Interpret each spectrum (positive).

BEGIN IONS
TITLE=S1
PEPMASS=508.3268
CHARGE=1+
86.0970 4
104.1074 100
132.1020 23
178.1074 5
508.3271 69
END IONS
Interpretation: [M+H]+ of C28H45NO7; probably CCC=CCC=CCC=CCC=CCC=CCC(=O)OCC(O)COC(OCC[N+](C)(C)C)C(=O)[O-] or a near isomer. Retention time: 568 s.
Candidates for C28H45NO7 [M+H]+, with the chance of each: 71% CCC=CCC=CCC=CCC=CCC=CCC(=O)OCC(O)COC(OCC[N+](C)(C)C)C(=O)[O-]; 29% other
Peak formulas, by exact mass: m/z 86.0970 C5H12N+; m/z 104.1074 C5H14NO+; m/z 132.1020 C6H14NO2+; m/z 178.1074 C7H16NO4+; m/z 508.3271 precursor

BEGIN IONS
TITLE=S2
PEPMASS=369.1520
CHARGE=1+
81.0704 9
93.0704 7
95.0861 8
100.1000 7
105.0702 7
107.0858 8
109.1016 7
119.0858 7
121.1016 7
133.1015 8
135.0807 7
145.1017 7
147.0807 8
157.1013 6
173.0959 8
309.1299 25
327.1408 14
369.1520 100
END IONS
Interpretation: C16H26NaO8+; most likely C16H26O8 as [M+Na]+. No structure assigned. Retention time: 573 s.
Peak formulas, by exact mass: m/z 81.0704 C6H9+; m/z 93.0704 C7H9+; m/z 95.0861 C7H11+; m/z 105.0702 C8H9+; m/z 107.0858 C8H11+; m/z 109.1016 C8H13+; m/z 119.0858 C9H11+; m/z 121.1016 C9H13+; m/z 135.0807 C9H11O+; m/z 147.0807 C10H11O+; m/z 157.1013 C12H13+; m/z 173.0959 C12H13O+; m/z 369.1520 precursor

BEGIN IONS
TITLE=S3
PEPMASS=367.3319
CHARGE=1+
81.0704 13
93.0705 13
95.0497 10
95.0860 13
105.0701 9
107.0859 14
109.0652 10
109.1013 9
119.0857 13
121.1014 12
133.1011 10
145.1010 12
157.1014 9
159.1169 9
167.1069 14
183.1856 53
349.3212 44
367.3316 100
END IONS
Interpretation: Composition C22H43N2O2+; not identified further. A better scan would help confirm this. Retention time: 572 s.
Peak formulas, by exact mass: m/z 81.0704 C6H9+; m/z 93.0705 C7H9+; m/z 95.0497 C6H7O+; m/z 95.0860 C7H11+; m/z 105.0701 C8H9+; m/z 107.0859 C8H11+; m/z 109.0652 C7H9O+; m/z 109.1013 C8H13+; m/z 119.0857 C9H11+; m/z 121.1014 C9H13+; m/z 157.1014 C12H13+; m/z 159.1169 C12H15+; m/z 167.1069 C10H15O2+; m/z 183.1856 C11H23N2+; m/z 349.3212 C22H41N2O+ (loss of H2O); m/z 367.3316 precursor

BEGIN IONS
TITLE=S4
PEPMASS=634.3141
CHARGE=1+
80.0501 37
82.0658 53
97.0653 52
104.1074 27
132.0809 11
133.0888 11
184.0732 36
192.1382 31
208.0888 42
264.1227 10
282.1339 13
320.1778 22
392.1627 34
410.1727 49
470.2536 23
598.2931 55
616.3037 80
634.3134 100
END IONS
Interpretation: Tentative formulas, best first: C33H49NO9P+ (score 0.82, explains 97%). The first would be C33H48NO9P as [M+H]+. Under C33H49NO9P+: peaks explained: 616.3037 C33H47NO8P+, 598.2931 C33H45NO7P+, 410.1727 C20H29NO6P+, 392.1627 C20H27NO5P+, 282.1339 C14H20NO5+, 264.1227 C14H18NO4+, 192.1382 C12H18NO+, 184.0732 C5H15NO4P+, 132.0809 C9H10N+, 104.1074 C5H14NO+, 97.0653 C6H9O+, 82.0658 C5H8N+, 80.0501 C5H6N+. Retention time: 576 s.

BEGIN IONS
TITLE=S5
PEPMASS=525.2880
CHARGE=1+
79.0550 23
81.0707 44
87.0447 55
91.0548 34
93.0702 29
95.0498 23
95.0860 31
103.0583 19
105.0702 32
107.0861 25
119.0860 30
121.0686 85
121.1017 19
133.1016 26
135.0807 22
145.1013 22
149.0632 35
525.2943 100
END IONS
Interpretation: Fragments with one fitting formula: 135.0807 C9H11O+, 121.1017 C9H13+, 119.0860 C9H11+, 107.0861 C8H11+, 105.0702 C8H9+, 95.0860 C7H11+, 95.0498 C6H7O+, 93.0702 C7H9+, 91.0548 C7H7+, 87.0447 C4H7O2+. Commonly read as 91.0548 (benzyl or tropylium), though other structures fit. Retention time: 576 s.

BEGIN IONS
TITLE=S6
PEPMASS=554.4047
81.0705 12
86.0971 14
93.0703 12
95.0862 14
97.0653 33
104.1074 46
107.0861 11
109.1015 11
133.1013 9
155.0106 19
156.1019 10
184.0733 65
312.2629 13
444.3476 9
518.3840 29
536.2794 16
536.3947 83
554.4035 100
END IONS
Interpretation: Mass differences fit H2O to 536.3947, 2 H2O to 518.3840. Fragments with one fitting formula: 156.1019 C8H14NO2+, 109.1015 C8H13+, 107.0861 C8H11+, 104.1074 C5H14NO+, 97.0653 C6H9O+, 93.0703 C7H9+, 86.0971 C5H12N+, 81.0705 C6H9+. Commonly read as 104.1074 (choline), though other structures fit. Retention time: 580 s.

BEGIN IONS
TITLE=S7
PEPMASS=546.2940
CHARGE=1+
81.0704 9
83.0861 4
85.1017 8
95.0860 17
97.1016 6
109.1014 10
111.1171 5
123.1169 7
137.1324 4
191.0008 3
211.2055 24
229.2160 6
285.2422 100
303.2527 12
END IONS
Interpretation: Tentatively the lipid SQMG 14:0 (C23H44O11S, [M+NH4]+). Retention time: 578 s.
Peak formulas, by exact mass: m/z 81.0704 C6H9+; m/z 85.1017 C6H13+; m/z 95.0860 C7H11+; m/z 97.1016 C7H13+; m/z 109.1014 C8H13+; m/z 111.1171 C8H15+; m/z 123.1169 C9H15+; m/z 137.1324 C10H17+; m/z 211.2055 C14H27O+; m/z 229.2160 C14H29O2+; m/z 285.2422 C17H33O3+

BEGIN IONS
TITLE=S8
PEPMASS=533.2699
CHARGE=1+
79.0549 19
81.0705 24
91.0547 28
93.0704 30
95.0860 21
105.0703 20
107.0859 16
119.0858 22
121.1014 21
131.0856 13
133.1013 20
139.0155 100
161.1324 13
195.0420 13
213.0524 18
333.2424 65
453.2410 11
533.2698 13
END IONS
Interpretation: Tentative formulas, best first: C26H46O7PS+ (score 0.09, explains 95%). Fragments with one fitting formula: 161.1324 C12H17+, 131.0856 C10H11+, 121.1014 C9H13+, 119.0858 C9H11+, 107.0859 C8H11+, 105.0703 C8H9+, 95.0860 C7H11+, 93.0704 C7H9+, 91.0547 C7H7+, 81.0705 C6H9+. Commonly read as 91.0547 (benzyl or tropylium), though other structures fit. Retention time: 571 s.

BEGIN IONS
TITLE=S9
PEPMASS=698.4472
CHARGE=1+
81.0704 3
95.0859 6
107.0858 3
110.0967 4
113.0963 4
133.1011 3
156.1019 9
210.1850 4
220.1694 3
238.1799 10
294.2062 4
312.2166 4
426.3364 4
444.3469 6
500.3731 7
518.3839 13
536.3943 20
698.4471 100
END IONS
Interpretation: Tentative composition C37H64NO11+. Retention time: 567 s.
Peak formulas, by exact mass: m/z 81.0704 C6H9+; m/z 95.0859 C7H11+; m/z 107.0858 C8H11+; m/z 110.0967 C7H12N+; m/z 113.0963 C7H13O+; m/z 156.1019 C8H14NO2+; m/z 210.1850 C13H24NO+; m/z 220.1694 C14H22NO+; m/z 238.1799 C14H24NO2+; m/z 294.2062 C17H28NO3+; m/z 426.3364 C28H44NO2+; m/z 500.3731 C31H50NO4+; m/z 518.3839 C31H52NO5+; m/z 536.3943 C31H54NO6+; m/z 698.4471 precursor

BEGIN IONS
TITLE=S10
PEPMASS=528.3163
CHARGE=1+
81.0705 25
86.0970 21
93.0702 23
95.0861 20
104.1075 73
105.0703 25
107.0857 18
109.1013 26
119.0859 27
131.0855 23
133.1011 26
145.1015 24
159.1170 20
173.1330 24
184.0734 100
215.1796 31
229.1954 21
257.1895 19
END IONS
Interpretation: Fragments with one fitting formula: 173.1330 C13H17+, 159.1170 C12H15+, 131.0855 C10H11+, 119.0859 C9H11+, 109.1013 C8H13+, 107.0857 C8H11+, 105.0703 C8H9+, 104.1075 C5H14NO+, 95.0861 C7H11+, 93.0702 C7H9+, 86.0970 C5H12N+, 81.0705 C6H9+. Commonly read as 104.1075 (choline), though other structures fit. Retention time: 581 s.

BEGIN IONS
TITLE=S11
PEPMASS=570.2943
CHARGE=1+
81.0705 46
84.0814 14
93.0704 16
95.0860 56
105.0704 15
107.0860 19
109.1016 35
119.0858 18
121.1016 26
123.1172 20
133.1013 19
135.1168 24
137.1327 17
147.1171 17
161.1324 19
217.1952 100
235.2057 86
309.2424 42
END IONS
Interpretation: C25H48NO11S+; most likely C25H44O11S as [M+NH4]+. No structure assigned. Retention time: 570 s.
Peak formulas, by exact mass: m/z 81.0705 C6H9+; m/z 93.0704 C7H9+; m/z 95.0860 C7H11+; m/z 105.0704 C8H9+; m/z 107.0860 C8H11+; m/z 109.1016 C8H13+; m/z 119.0858 C9H11+; m/z 121.1016 C9H13+; m/z 123.1172 C9H15+; m/z 135.1168 C10H15+; m/z 137.1327 C10H17+; m/z 147.1171 C11H15+; m/z 161.1324 C12H17+; m/z 217.1952 C16H25+; m/z 235.2057 C16H27O+; m/z 309.2424 C19H33O3+

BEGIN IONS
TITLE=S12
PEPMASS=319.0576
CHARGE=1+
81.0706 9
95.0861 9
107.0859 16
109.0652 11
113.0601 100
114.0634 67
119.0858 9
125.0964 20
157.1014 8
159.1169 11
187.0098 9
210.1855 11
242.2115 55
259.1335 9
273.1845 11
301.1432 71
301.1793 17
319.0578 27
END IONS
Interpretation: Fragments with one fitting formula: 125.0964 C8H13O+, 119.0858 C9H11+, 113.0601 C6H9O2+, 109.0652 C7H9O+, 107.0859 C8H11+, 95.0861 C7H11+. Retention time: 561 s.

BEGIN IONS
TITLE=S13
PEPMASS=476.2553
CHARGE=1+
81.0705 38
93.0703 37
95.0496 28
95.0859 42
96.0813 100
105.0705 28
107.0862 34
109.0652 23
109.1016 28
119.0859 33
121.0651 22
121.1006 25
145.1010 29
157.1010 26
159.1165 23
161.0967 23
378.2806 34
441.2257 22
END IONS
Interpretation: Mass differences fit H3PO4 to 378.2806. Fragments with one fitting formula: 121.0651 C8H9O+, 119.0859 C9H11+, 109.1016 C8H13+, 109.0652 C7H9O+, 107.0862 C8H11+, 105.0705 C8H9+, 96.0813 C6H10N+, 95.0859 C7H11+, 95.0496 C6H7O+, 93.0703 C7H9+, 81.0705 C6H9+. Retention time: 572 s.

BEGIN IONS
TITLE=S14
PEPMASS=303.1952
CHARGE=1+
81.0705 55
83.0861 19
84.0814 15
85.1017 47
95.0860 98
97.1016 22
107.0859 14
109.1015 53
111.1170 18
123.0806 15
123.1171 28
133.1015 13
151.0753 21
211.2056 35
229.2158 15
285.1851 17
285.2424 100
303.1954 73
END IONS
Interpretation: Mass differences fit H2O to 285.1851. Fragments with one fitting formula: 123.1171 C9H15+, 123.0806 C8H11O+, 111.1170 C8H15+, 109.1015 C8H13+, 107.0859 C8H11+, 97.1016 C7H13+, 95.0860 C7H11+, 85.1017 C6H13+, 84.0814 C5H10N+, 83.0861 C6H11+, 81.0705 C6H9+. Commonly read as 84.0814 (lysine or pipecolate immonium), though other structures fit. Retention time: 576 s.

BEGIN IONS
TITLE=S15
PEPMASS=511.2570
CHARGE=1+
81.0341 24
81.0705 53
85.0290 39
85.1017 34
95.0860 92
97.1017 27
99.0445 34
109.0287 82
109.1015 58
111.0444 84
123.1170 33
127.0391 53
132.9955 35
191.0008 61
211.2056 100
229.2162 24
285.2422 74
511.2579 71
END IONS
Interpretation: Probably SQMG 14:0, C23H44O11S, as [M+H-H2O]+. A better scan would help confirm this. Retention time: 578 s.
Peak formulas, by exact mass: m/z 81.0341 C5H5O+; m/z 81.0705 C6H9+; m/z 85.0290 C4H5O2+; m/z 85.1017 C6H13+; m/z 95.0860 C7H11+; m/z 97.1017 C7H13+; m/z 99.0445 C5H7O2+; m/z 109.0287 C6H5O2+; m/z 109.1015 C8H13+; m/z 111.0444 C6H7O2+; m/z 123.1170 C9H15+; m/z 127.0391 C6H7O3+; m/z 132.9955 C4H5O3S+; m/z 191.0008 C6H7O5S+; m/z 211.2056 C14H27O+; m/z 229.2162 C14H29O2+; m/z 285.2422 C17H33O3+; m/z 511.2579 precursor

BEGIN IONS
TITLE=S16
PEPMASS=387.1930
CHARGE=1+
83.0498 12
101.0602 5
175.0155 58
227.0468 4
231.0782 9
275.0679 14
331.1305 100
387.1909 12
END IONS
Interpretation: Tentative composition C21H27N2O5+. Retention time: 573 s.
Peak formulas, by exact mass: m/z 83.0498 C5H7O+; m/z 101.0602 C5H9O2+; m/z 275.0679 C13H11N2O5+; m/z 331.1305 C17H19N2O5+ (loss of C4H8); m/z 387.1909 precursor

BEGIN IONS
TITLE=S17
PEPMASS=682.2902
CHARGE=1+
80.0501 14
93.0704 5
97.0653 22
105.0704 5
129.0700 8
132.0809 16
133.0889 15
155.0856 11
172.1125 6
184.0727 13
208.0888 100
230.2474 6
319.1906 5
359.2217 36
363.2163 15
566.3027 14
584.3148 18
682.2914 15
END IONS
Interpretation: Mass differences fit H3PO4 to 584.3148. Fragments with one fitting formula: 172.1125 C12H14N+, 155.0856 C12H11+, 132.0809 C9H10N+, 129.0700 C10H9+, 105.0704 C8H9+, 97.0653 C6H9O+, 93.0704 C7H9+, 80.0501 C5H6N+. Retention time: 564 s.

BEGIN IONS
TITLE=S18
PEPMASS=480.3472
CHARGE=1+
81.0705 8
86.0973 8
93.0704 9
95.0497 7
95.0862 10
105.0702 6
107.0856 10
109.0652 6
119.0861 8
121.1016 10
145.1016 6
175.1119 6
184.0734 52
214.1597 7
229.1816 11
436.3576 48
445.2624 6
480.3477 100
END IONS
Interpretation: Mass differences fit CO2 to 436.3576. Fragments with one fitting formula: 121.1016 C9H13+, 119.0861 C9H11+, 109.0652 C7H9O+, 107.0856 C8H11+, 105.0702 C8H9+, 95.0862 C7H11+, 95.0497 C6H7O+, 93.0704 C7H9+, 81.0705 C6H9+. Retention time: 565 s.

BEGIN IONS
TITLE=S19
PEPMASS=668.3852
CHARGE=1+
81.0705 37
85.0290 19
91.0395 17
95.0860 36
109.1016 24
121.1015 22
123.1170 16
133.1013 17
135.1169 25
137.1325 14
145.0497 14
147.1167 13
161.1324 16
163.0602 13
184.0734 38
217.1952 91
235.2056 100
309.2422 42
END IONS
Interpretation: Tentative formulas, best first: C31H58NO14+ (score 0.83, explains 100%). Under C31H58NO14+: fragment formulas: 309.2422 C19H33O3+, 235.2056 C16H27O+, 217.1952 C16H25+, 163.0602 C6H11O5+, 161.1324 C12H17+, 147.1167 C11H15+, 145.0497 C6H9O4+, 137.1325 C10H17+, 135.1169 C10H15+, 123.1170 C9H15+, 121.1015 C9H13+, 109.1016 C8H13+, 95.0860 C7H11+, 91.0395 C3H7O3+, 85.0290 C4H5O2+, 81.0705 C6H9+. Retention time: 567 s.

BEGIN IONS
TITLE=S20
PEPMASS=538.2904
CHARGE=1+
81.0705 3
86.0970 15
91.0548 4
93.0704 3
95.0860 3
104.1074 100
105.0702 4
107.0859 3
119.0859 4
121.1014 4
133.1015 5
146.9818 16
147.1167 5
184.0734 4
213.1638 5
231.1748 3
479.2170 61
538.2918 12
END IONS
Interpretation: Tentatively the lipid LPC 18:4 (C26H46NO7P, [M+Na]+). Retention time: 571 s.
Peak formulas, by exact mass: m/z 86.0970 C5H12N+; m/z 104.1074 C5H14NO+; m/z 121.1014 C9H13+; m/z 146.9818 C2H5NaO4P+; m/z 147.1167 C11H15+; m/z 213.1638 C16H21+; m/z 479.2170 C23H37NaO7P+ (loss of C3H9N); m/z 538.2918 precursor

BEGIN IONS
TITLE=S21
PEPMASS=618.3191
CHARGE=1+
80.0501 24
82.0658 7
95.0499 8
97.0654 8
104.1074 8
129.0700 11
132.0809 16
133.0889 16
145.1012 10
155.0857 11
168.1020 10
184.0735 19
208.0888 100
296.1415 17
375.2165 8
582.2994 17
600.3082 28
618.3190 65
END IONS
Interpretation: Tentative formulas, best first: C33H49NO8P+ (score 0.85, explains 100%). The first would be C33H48NO8P as [M+H]+. Under C33H49NO8P+: fragment formulas: 600.3082 C33H47NO7P+, 582.2994 C33H45NO6P+, 375.2165 C22H31O5+, 296.1415 C15H23NO3P+, 184.0735 C5H15NO4P+, 168.1020 C9H14NO2+, 155.0857 C12H11+, 132.0809 C9H10N+, 129.0700 C10H9+, 104.1074 C5H14NO+, 97.0654 C6H9O+, 95.0499 C6H7O+, 82.0658 C5H8N+, 80.0501 C5H6N+. Mass differences fit 2 H2O to 582.2994. Retention time: 568 s.

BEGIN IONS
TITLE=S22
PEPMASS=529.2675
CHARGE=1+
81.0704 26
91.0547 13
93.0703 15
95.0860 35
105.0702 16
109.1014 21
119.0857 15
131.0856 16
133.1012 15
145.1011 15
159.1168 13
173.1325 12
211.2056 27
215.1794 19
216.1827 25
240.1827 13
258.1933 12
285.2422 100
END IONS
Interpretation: Probably SQMG 14:0, C23H44O11S, as [M+H]+. A better scan would help confirm this. Retention time: 579 s.
Peak formulas, by exact mass: m/z 81.0704 C6H9+; m/z 91.0547 C7H7+; m/z 93.0703 C7H9+; m/z 95.0860 C7H11+; m/z 105.0702 C8H9+; m/z 109.1014 C8H13+; m/z 119.0857 C9H11+; m/z 131.0856 C10H11+; m/z 159.1168 C12H15+; m/z 173.1325 C13H17+; m/z 211.2056 C14H27O+; m/z 215.1794 C16H23+; m/z 285.2422 C17H33O3+

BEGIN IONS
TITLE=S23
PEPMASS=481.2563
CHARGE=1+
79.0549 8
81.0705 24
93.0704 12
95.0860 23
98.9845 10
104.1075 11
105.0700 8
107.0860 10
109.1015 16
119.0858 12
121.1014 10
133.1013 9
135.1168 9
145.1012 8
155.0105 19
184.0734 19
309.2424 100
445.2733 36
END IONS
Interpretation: Fragments with one fitting formula: 135.1168 C10H15+, 121.1014 C9H13+, 119.0858 C9H11+, 109.1015 C8H13+, 107.0860 C8H11+, 105.0700 C8H9+, 104.1075 C5H14NO+, 95.0860 C7H11+, 93.0704 C7H9+, 81.0705 C6H9+. Retention time: 577 s.

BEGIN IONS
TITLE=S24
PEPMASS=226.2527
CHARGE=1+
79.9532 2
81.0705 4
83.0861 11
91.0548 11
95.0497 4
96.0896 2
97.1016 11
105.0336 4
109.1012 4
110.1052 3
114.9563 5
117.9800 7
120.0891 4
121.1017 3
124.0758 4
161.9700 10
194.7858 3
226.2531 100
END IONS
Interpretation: Tentative composition C15H32N+. Retention time: 580 s.

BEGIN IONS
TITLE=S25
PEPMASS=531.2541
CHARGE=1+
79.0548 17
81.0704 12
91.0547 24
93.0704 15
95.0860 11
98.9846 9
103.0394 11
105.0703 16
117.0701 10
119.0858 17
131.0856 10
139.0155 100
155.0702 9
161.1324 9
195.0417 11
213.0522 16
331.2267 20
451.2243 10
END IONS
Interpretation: Tentative formulas, best first: C26H44O7PS+ (score 0.11, explains 100%). Fragments with one fitting formula: 161.1324 C12H17+, 155.0702 C8H11O3+, 131.0856 C10H11+, 119.0858 C9H11+, 117.0701 C9H9+, 105.0703 C8H9+, 103.0394 C4H7O3+, 95.0860 C7H11+, 93.0704 C7H9+, 91.0547 C7H7+, 81.0704 C6H9+, 79.0548 C6H7+. Commonly read as 91.0547 (benzyl or tropylium), though other structures fit. Retention time: 562 s.

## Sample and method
Source given for the study: environmental samples
Acquired on: Q Exactive
Preparation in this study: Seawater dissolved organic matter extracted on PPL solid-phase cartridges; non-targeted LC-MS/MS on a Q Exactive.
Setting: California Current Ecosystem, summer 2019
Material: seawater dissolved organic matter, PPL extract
Extract: PPL solid-phase extraction
Project: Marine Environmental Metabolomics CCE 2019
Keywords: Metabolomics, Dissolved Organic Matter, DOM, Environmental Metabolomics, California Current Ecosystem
